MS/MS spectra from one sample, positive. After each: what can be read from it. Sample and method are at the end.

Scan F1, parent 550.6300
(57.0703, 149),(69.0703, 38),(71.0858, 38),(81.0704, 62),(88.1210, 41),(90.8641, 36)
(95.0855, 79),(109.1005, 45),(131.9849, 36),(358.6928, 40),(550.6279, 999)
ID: Tentative composition C38H80N+. Retention time: 9.8 min.

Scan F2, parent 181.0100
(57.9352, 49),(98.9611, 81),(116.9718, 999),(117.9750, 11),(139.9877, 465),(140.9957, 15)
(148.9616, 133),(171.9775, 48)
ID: Likely inorganic or metal-containing ion. Retention time: 9.8 min.

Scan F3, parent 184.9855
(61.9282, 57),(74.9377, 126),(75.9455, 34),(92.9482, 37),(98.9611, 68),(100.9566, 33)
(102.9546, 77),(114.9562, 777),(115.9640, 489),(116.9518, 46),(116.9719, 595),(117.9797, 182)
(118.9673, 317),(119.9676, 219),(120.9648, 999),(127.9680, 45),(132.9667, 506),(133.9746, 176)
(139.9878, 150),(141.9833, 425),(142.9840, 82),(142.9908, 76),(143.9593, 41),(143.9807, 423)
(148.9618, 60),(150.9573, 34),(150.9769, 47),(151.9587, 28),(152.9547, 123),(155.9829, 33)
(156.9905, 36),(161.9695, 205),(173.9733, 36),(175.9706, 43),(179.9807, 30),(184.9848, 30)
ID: Likely inorganic or metal-containing ion. Retention time: 10.0 min.

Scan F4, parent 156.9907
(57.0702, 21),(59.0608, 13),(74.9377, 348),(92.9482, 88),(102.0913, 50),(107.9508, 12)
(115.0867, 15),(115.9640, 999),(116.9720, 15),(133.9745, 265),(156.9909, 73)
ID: Likely inorganic or metal-containing ion. Retention time: 9.8 min.

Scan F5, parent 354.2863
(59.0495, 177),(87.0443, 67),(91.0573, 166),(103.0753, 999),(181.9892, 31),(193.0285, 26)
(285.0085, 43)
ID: Likely formula C17H36O6 ([M+NH4]+, ion C17H40NO6+). Class: Organooxygen compounds. Retention time: 9.8 min.
Structure candidates for C17H36O6 [M+NH4]+, most likely first: 21% CCCCOCCOCCOCOCCOCCOCCCC; 7% CCCCCCOCCOCCOCCOCCOCCOC; 72% not listed

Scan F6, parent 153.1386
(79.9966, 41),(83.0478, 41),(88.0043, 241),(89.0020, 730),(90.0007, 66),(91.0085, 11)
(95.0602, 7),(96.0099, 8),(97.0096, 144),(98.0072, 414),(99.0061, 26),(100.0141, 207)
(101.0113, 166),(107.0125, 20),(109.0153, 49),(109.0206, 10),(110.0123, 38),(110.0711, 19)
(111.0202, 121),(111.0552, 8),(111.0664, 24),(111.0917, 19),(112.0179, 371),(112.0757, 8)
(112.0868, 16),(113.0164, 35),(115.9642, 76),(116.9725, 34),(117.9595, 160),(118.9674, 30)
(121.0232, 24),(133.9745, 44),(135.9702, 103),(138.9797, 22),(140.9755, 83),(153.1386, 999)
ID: Ion formula C9H17N2+; adduct and structure open. This ion alone may not settle the call. Much of the strong signal is not assigned to this ion. Retention time: 9.8 min.

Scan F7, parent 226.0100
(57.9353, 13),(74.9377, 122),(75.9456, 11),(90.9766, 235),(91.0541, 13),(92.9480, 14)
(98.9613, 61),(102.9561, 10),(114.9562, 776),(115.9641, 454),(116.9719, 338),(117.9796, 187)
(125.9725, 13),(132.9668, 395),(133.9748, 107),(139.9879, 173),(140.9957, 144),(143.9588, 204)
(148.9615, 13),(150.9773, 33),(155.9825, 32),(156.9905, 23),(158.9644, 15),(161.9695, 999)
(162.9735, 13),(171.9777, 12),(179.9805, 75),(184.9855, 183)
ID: Likely inorganic or metal-containing ion. Retention time: 10.0 min.

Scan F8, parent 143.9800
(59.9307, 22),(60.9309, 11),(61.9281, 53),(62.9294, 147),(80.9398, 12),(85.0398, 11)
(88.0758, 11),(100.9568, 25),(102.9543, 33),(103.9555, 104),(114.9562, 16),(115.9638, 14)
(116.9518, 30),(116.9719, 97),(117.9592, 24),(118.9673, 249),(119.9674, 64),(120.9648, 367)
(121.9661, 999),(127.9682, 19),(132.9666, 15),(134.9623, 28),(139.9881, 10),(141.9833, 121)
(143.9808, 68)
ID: Likely inorganic or metal-containing ion. Retention time: 9.8 min.

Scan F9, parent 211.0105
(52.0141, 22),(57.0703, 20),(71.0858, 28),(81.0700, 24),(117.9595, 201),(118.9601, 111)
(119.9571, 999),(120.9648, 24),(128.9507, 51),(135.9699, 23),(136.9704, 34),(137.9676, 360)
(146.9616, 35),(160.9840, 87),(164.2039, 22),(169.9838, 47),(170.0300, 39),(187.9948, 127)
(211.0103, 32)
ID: Likely inorganic or metal-containing ion. Retention time: 9.8 min.

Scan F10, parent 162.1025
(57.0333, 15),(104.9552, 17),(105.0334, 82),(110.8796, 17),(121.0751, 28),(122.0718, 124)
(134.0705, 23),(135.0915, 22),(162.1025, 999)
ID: Peaks explained: 122.0718 C6H8N3+, 121.0751 C7H9N2+. Likely formula C9H11N3 ([M+H]+, ion C9H12N3+). Retention time: 9.8 min.
Structure candidates for C9H11N3 [M+H]+, most likely first: 10% 6-prop-1-en-2-yl-5,7-dihydropyrrolo[3,4-b]pyrazine, C=C(C)N1Cc2nccnc2C1; 4% N,6-dimethyl-N-prop-2-ynylpyrimidin-4-amine, C#CCN(C)c1cc(C)ncn1; 3% 2,5,7-trimethylpyrazolo[1,5-a]pyrimidine, Cc1cc(C)n2nc(C)cc2n1; 83% not listed

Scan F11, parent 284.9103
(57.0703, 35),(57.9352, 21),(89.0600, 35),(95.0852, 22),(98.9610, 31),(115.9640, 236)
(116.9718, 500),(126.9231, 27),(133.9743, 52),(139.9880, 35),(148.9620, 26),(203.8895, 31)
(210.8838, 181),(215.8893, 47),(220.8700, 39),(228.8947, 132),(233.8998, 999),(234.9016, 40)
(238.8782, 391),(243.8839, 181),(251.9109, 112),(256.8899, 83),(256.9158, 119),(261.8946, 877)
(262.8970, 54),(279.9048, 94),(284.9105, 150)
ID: Likely inorganic or metal-containing ion. Retention time: 9.8 min.

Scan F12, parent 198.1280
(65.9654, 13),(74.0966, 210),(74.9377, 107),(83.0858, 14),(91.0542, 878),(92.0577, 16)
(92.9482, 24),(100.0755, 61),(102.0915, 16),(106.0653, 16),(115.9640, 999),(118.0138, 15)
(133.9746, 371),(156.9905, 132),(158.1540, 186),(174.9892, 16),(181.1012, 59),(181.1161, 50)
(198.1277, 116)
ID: Main product ions: 181.1012 C14H13+, 91.0542 C7H7+. Ion formula C14H16N+; adduct and structure open. Much of the strong signal is not assigned to this ion. Retention time: 9.9 min.

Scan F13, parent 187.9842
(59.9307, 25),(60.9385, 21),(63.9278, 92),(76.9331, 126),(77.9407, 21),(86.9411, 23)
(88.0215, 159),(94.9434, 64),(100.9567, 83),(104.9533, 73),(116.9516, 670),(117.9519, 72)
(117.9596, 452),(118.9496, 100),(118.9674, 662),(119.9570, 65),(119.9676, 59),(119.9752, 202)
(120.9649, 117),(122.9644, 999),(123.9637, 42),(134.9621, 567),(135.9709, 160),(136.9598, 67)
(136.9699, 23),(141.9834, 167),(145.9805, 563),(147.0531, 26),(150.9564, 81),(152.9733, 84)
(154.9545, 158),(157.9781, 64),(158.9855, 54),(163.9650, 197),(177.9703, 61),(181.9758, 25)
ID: Likely inorganic or metal-containing ion. Retention time: 9.8 min.

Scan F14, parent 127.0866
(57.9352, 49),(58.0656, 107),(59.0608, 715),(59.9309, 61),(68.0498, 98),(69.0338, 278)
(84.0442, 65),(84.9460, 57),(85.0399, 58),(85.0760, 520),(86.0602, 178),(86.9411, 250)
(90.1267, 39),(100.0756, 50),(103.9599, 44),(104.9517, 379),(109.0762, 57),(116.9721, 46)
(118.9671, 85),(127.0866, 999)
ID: Fragment formulas: 86.0602 C4H8NO+, 85.0760 C4H9N2+, 69.0338 C4H5O+, 68.0498 C4H6N+, 59.0608 C2H7N2+, 58.0656 C3H8N+. Likely formula C6H10N2O ([M+H]+, ion C6H11N2O+). Retention time: 10.0 min.
Structure candidates for C6H10N2O [M+H]+, most likely first: 45% 2,4-dimethyl-4,5-dihydro-1H-pyrimidin-6-one, CC1=NC(C)CC(=O)N1; 6% 2-methyl-1,4,5,6-tetrahydro-1,3-diazepin-7-one, CC1=NCCCC(=O)N1; 49% not listed

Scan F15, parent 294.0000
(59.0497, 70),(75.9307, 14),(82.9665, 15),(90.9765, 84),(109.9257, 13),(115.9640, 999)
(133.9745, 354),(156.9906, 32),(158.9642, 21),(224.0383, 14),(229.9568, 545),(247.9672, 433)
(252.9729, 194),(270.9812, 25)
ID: Likely inorganic or metal-containing ion. Retention time: 9.8 min.

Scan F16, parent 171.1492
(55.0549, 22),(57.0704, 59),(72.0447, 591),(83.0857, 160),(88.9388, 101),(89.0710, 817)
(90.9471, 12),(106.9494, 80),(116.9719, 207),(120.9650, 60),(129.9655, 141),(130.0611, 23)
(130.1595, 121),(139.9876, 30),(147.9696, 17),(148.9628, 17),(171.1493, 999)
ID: Fragments: 89.0710 C3H9N2O+, 83.0857 C6H11+, 72.0447 C3H6NO+, 57.0704 C4H9+. [M+H]+ of C9H18N2O; best candidate, uncertain: 3-Cyclohexyl-1,1-dimethylurea, CN(C)C(=O)NC1CCCCC1. Retention time: 9.9 min.
Structure candidates for C9H18N2O [M+H]+, most likely first: 53% 3-Cyclohexyl-1,1-dimethylurea, CN(C)C(=O)NC1CCCCC1; 47% not listed

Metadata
Species: Escherichia coli
Acquired on: Q Exactive
Preparation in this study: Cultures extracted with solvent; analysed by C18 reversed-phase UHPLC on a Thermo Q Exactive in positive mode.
Method: C18 RP-UHPLC positive, Q Exactive
Dataset: cheese cultures - Jan 2018
Keywords: cheese, bacteria, fungi, untargeted
